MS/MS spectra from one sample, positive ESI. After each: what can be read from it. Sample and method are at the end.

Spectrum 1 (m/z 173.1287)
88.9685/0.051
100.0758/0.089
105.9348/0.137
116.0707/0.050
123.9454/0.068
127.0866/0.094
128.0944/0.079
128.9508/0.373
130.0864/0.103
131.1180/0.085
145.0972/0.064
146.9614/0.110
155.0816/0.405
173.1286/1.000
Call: Ion formula probably C8H17N2O2+. The call may need more than this one scan. RT 33 s.

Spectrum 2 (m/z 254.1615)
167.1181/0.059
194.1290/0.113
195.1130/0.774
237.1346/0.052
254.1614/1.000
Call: [M+H]+ of C11H19N5O2; a weak lead is Verpacamide A, NC(N)=NCCCC1NC(=O)C2CCCN2C1=O or something close to it. Class: Carboxylic acids and derivatives. (p = 0.60). RT 45 s.
Ranked candidates for C11H19N5O2 [M+H]+: 0.60 Verpacamide A, NC(N)=NCCCC1NC(=O)C2CCCN2C1=O; 0.40 not listed
Fragment ions: 254.1614 C11H20N5O2+ (precursor); 237.1346 C11H17N4O2+; 195.1130 C10H15N2O2+; 194.1290 C10H16N3O+; 167.1181 C9H15N2O+

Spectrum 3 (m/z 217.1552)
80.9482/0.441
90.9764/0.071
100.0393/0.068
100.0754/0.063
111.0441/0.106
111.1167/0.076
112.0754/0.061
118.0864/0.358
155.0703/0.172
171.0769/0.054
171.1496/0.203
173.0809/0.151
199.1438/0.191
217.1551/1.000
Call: Ion formula probably C10H21N2O3+. The call may need more than this one scan. (p = 0.77). RT 45 s.
Fragment ions: 217.1551 C10H21N2O3+ (precursor); 199.1438 C10H19N2O2+; 171.1496 C9H19N2O+; 118.0864 C5H12NO2+; 112.0754 C6H10NO+; 111.1167 C8H15+; 111.0441 C6H7O2+; 100.0754 C5H10NO+; 100.0393 C4H6NO2+

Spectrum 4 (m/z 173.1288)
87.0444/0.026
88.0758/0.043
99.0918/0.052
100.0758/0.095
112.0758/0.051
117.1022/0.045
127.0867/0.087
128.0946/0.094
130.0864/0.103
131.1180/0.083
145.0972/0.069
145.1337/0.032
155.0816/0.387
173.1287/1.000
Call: Likely formula C8H16N2O2 ([M+H]+, ion C8H17N2O2+). (p = 0.76). RT 54 s.
Ranked candidates for C8H16N2O2 [M+H]+: 0.26 1-[4-(2-hydroxyethyl)piperazin-1-yl]ethanone, CC(=O)N1CCN(CCO)CC1; 0.03 CC(=O)C(=O)NCCCCCN (in silico); 0.71 not listed
Fragment ions: 173.1287 C8H17N2O2+ (precursor); 145.1337 C7H17N2O+; 145.0972 C6H13N2O2+; 131.1180 C6H15N2O+; 130.0864 C6H12NO2+; 127.0867 C6H11N2O+; 117.1022 C5H13N2O+; 112.0758 C6H10NO+; 100.0758 C5H10NO+; 99.0918 C5H11N2+; 88.0758 C4H10NO+; 87.0444 C4H7O2+

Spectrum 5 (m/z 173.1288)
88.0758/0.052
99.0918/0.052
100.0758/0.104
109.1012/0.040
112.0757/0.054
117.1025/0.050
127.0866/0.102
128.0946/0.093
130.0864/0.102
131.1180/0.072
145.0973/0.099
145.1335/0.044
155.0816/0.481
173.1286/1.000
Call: Likely formula C8H16N2O2 ([M+H]+, ion C8H17N2O2+). (p = 0.76). RT 101 s.
Ranked candidates for C8H16N2O2 [M+H]+: 0.26 1-[4-(2-hydroxyethyl)piperazin-1-yl]ethanone, CC(=O)N1CCN(CCO)CC1; 0.03 CC(=O)C(=O)NCCCCCN (in silico); 0.71 not listed
Fragment ions: 173.1286 C8H17N2O2+ (precursor); 145.1335 C7H17N2O+; 145.0973 C6H13N2O2+; 131.1180 C6H15N2O+; 130.0864 C6H12NO2+; 127.0866 C6H11N2O+; 117.1025 C5H13N2O+; 112.0757 C6H10NO+; 100.0758 C5H10NO+; 99.0918 C5H11N2+; 88.0758 C4H10NO+

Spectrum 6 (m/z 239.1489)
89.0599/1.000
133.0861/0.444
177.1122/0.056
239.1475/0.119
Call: [M+H]+ of C10H22O6, probably pentaethylene glycol, OCCOCCOCCOCCOCCO. Class: Organooxygen compounds. (p = 0.90). RT 110 s.
Ranked candidates for C10H22O6 [M+H]+: 0.90 pentaethylene glycol, OCCOCCOCCOCCOCCO; 0.10 not listed
Fragment ions: 239.1475 C10H23O6+ (precursor); 177.1122 C8H17O4+ (piece *CCOCCOCCOCCO); 133.0861 C6H13O3+ (piece *CCOCCOCCO); 89.0599 C4H9O2+ (piece *CCOCCO)

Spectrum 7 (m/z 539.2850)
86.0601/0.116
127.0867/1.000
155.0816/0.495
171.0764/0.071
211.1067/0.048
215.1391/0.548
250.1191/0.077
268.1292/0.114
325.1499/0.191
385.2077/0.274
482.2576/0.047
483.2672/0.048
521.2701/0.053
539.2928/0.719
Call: Small ions: 171.0764 C7H11N2O3+, 155.0816 C7H11N2O2+, 127.0867 C6H11N2O+, 86.0601 C4H8NO+. RT 121 s.

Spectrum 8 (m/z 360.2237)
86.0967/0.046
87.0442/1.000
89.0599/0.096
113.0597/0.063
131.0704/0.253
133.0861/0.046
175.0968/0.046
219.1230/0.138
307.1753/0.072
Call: Small ions: 131.0704 C6H11O3+, 113.0597 C6H9O2+, 89.0599 C4H9O2+, 87.0442 C4H7O2+. RT 123 s.

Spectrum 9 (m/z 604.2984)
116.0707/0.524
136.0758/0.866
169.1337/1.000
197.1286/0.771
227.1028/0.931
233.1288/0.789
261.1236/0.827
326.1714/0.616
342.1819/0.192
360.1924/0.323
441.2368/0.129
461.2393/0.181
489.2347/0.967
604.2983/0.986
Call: [M+H]+ of C29H41N5O9; probably beta-casochemotide-1, CC(C)C(NC(=O)C1CCCN1C(=O)C(N)Cc1ccc(O)cc1)C(=O)NC(CCC(=O)O)C(=O)N1CCCC1C(=O)O or a near isomer. Class: Polypeptides. (p = 0.79). RT 125 s.
Ranked candidates for C29H41N5O9 [M+H]+: 0.79 beta-casochemotide-1, CC(C)C(NC(=O)C1CCCN1C(=O)C(N)Cc1ccc(O)cc1)C(=O)NC(CCC(=O)O)C(=O)N1CCCC1C(=O)O; 0.21 not listed
Fragment ions: 604.2983 C29H42N5O9+ (precursor); 489.2347 C24H33N4O7+; 461.2393 C23H33N4O6+; 360.1924 C19H26N3O4+; 342.1819 C19H24N3O3+; 326.1714 C15H24N3O5+; 261.1236 C14H17N2O3+; 233.1288 C13H17N2O2+; 227.1028 C10H15N2O4+; 197.1286 C10H17N2O2+; 169.1337 C9H17N2O+; 136.0758 C8H10NO+; 116.0707 C5H10NO2+

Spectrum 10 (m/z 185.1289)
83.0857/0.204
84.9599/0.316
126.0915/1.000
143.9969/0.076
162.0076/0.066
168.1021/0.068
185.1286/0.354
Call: Likely formula C9H16N2O2 ([M+H]+, ion C9H17N2O2+). (p = 0.74). RT 126 s.
Fragment ions: 185.1286 C9H17N2O2+ (precursor); 168.1021 C9H14NO2+; 126.0915 C7H12NO+; 83.0857 C6H11+

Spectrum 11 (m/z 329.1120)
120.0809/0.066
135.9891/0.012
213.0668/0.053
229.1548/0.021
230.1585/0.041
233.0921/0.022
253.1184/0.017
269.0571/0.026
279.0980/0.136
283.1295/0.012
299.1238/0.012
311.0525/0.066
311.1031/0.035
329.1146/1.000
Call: Small ions: 120.0809 C8H10N+. RT 126 s.

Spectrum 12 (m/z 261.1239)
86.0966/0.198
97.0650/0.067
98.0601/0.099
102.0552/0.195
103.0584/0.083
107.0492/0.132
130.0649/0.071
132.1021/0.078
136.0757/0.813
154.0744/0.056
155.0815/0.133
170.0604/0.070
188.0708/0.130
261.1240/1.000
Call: [M+H]+ of C14H16N2O3; a weak lead is cyclo(tyrosyl-prolyl), O=C1NC(Cc2ccc(O)cc2)C(=O)N2CCCC12 or something close to it. Class: Carboxylic acids and derivatives. (p = 0.63). RT 126 s.
Ranked candidates for C14H16N2O3 [M+H]+: 0.63 cyclo(tyrosyl-prolyl), O=C1NC(Cc2ccc(O)cc2)C(=O)N2CCCC12; 0.07 O=C1NC2CCCN(C2=O)C1Cc1ccc(O)cc1; 0.30 not listed
Fragment ions: 261.1240 C14H17N2O3+ (precursor); 188.0708 C11H10NO2+; 170.0604 C11H8NO+; 155.0815 C7H11N2O2+; 136.0757 C8H10NO+; 130.0649 C9H8N+; 107.0492 C7H7O+; 102.0552 C4H8NO2+; 98.0601 C5H8NO+; 97.0650 C6H9O+; 86.0966 C5H12N+

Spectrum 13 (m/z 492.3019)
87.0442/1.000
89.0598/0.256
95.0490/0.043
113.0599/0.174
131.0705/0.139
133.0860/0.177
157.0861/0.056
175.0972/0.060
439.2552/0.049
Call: [M+NH4]+ of C20H42O12; a weak lead is OCCOCCOCCOCCOCCOOCCOCCOCCOCCOCCO or something close to it. Class: Organooxygen compounds. (p = 0.52). RT 127 s.
Ranked candidates for C20H42O12 [M+NH4]+: 0.20 OCCOCCOCCOCCOCCOOCCOCCOCCOCCOCCO; 0.80 not listed
Fragment ions: 439.2552 C20H39O10+; 175.0972 C8H15O4+; 157.0861 C8H13O3+; 133.0860 C6H13O3+; 131.0705 C6H11O3+; 113.0599 C6H9O2+; 95.0490 C6H7O+; 89.0598 C4H9O2+; 87.0442 C4H7O2+

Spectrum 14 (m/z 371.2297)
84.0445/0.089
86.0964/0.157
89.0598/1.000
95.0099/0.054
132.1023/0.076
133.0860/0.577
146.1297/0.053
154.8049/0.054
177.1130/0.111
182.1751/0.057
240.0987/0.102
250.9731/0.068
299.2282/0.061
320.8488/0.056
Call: Tentative formulas, best first: C17H31N4O5+ (score 0.30, explains 62%). Small ions: 133.0860 C6H13O3+, 132.1023 C6H14NO2+, 89.0598 C4H9O2+, 86.0964 C5H12N+, 84.0445 C4H6NO+. RT 128 s.

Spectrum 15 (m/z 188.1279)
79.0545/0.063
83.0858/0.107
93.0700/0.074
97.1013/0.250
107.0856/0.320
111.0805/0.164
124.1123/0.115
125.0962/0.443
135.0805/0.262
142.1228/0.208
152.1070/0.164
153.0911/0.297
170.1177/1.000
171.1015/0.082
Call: [M+H]+ of C9H17NO3; best candidate, uncertain: 9-amino-9-oxononanoic acid, NC(=O)CCCCCCCC(=O)O. Class: Fatty Acyls. (p = 0.53). RT 135 s.
Ranked candidates for C9H17NO3 [M+H]+: 0.53 9-amino-9-oxononanoic acid, NC(=O)CCCCCCCC(=O)O; 0.07 8-amino-7-oxononanoic acid, CC(N)C(=O)CCCCCC(=O)O; 0.05 8-amino-2-methyl-8-oxooctanoic acid, CC(CCCCCC(N)=O)C(=O)O; 0.35 not listed
Fragment ions: 171.1015 C9H15O3+; 170.1177 C9H16NO2+; 153.0911 C9H13O2+; 152.1070 C9H14NO+; 142.1228 C8H16NO+; 135.0805 C9H11O+; 125.0962 C8H13O+; 124.1123 C8H14N+; 111.0805 C7H11O+; 107.0856 C8H11+; 97.1013 C7H13+; 93.0700 C7H9+; 83.0858 C6H11+; 79.0545 C6H7+

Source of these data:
Acquired on: Q Exactive
Run type: standard
Method: Q Exactive, positive mode LC-MS/MS
Material: synthetic conjugated bile acid mixture (bile acids CA, CDCA, DCA, HDCA, UDCA, aMCA, bMCA, gMCA with amino acids)
Title: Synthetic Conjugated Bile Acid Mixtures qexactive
